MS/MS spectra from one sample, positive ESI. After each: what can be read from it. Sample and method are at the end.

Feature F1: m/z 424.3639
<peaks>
  89.060|999
  90.063|43
  90.977|43
  133.086|612
  134.090|46
  151.097|60 [C6H15O4+]
  177.113|94
  195.124|41 [C8H19O5+]
  239.149|667 [C10H23O6+ loss of C12H27N]
  240.153|80
</peaks>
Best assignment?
Likely Laureth-5, CCCCCCCCCCCCOCCOCCOCCOCCOCCO or a close isomer (C22H46O6, [M+NH4]+). Likely class: Organooxygen compounds. Estimated probability 0.78. Retention time: 356 s.
Candidates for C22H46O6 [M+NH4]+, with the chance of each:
0.49 Laureth-5, CCCCCCCCCCCCOCCOCCOCCOCCOCCO
0.17 CCCCCCCCCCC(C)OCCOCCOCCOCCOCCO
0.09 CCCCCCCCCC(CC)OCCOCCOCCOCCOCCO
0.04 CCCCCCCC(CCCC)OCCOCCOCCOCCOCCO
0.21 other

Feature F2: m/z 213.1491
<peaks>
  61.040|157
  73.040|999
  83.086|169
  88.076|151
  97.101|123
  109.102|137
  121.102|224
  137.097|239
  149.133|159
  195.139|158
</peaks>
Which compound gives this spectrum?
C12H21O3+; most likely C12H20O3 as [M+H]+. No structure assigned. Retention time: 215 s.

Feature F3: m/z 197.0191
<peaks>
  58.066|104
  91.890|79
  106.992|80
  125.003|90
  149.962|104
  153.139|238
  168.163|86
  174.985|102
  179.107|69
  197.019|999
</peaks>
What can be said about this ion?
Unknown. Retention time: 168 s.

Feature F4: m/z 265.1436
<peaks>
  91.890|132
  115.076|76 [C6H11O2+ loss of C9H10O2]
  121.029|76 [C7H5O2+ loss of C8H16O2]
  128.954|213
  149.060|861 [C9H9O2+ loss of C6H12O2]
  150.063|78
  205.123|865 [C13H17O2+ loss of C2H4O2]
  206.126|120
  233.117|999 [C14H17O3+ loss of CH4O]
  234.121|171
</peaks>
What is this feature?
C15H21O4+; most likely C15H20O4 as [M+H]+. No structure assigned. Likely class: Organooxygen compounds. A better scan would help confirm this. Estimated probability 0.91. Retention time: 287 s.
Candidates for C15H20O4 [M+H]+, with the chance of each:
0.07 methyl 6-(4-ethoxyphenyl)-6-oxohexanoate, CCOc1ccc(C(=O)CCCCC(=O)OC)cc1
0.03 CCOc1ccc(C(=O)CC(C)CC(=O)OC)cc1 (in silico)
0.90 other

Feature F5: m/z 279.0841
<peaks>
  80.948|70
  91.890|19
  149.024|48 [C8H5O3+ loss of C4H11NaO3]
  217.084|22
  261.073|600 [C12H14NaO5+ loss of H2O]
  262.077|89
  279.084|999 [C12H16NaO6+ precursor]
</peaks>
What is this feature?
C12H16NaO6+; most likely C12H16O6 as [M+Na]+. No structure assigned. Estimated probability 0.75. Retention time: 171 s.

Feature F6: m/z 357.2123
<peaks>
  57.034|311 [C3H5O+]
  71.086|204 [C5H11+]
  75.044|114 [C3H7O2+]
  81.070|269 [C6H9+]
  90.977|149
  99.081|999 [C6H11O+]
  103.039|282 [C4H7O3+]
  117.091|105 [C6H13O2+]
  173.118|495 [C9H17O3+ loss of C6H16O6]
  265.164|218 [C12H25O6+ loss of C3H8O3]
</peaks>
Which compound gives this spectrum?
Tentatively CCC(COCC(O)CO)(COCC(O)CO)COCC(O)CO (C15H32O9, [M+H]+). Estimated probability 0.52. Retention time: 117 s.
Candidates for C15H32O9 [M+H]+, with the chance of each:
0.52 CCC(COCC(O)CO)(COCC(O)CO)COCC(O)CO
0.04 3-[5,6-bis(2,3-dihydroxypropoxy)hexoxy]propane-1,2-diol, OCC(O)COCCCCC(COCC(O)CO)OCC(O)CO
0.04 CCC(COC(CO)CO)(COC(CO)CO)COC(CO)CO (in silico)
0.40 other

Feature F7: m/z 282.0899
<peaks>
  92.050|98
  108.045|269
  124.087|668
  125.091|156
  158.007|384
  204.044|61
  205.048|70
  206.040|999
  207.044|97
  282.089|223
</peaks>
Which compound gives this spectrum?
By mass alone: 124.087 C6H10N3+, 108.045 C6H6NO+, 92.050 C6H6N+. Retention time: 141 s.

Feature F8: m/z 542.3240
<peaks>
  86.096|226 [C5H12N+]
  91.890|79
  95.085|41 [C7H11+]
  101.128|38
  104.107|999 [C5H14NO+]
  125.000|52 [C2H6O4P+]
  146.982|110
  184.074|475 [C5H15NO4P+]
  299.945|39
  483.247|91
</peaks>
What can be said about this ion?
Likely the lipid LPC 20:5 (C28H48NO7P, [M+H]+). Estimated probability 0.78. Retention time: 305 s.

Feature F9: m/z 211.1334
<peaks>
  80.948|229
  82.945|120
  88.076|139
  90.977|76
  96.081|79
  141.139|152
  151.112|999 [C10H15O+ loss of C2H4O2]
  152.116|93
  167.155|97
  211.132|125 [C12H19O3+ precursor]
</peaks>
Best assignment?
Best ion formula, uncertain: C12H19O3+. Estimated probability 0.82. Retention time: 282 s.

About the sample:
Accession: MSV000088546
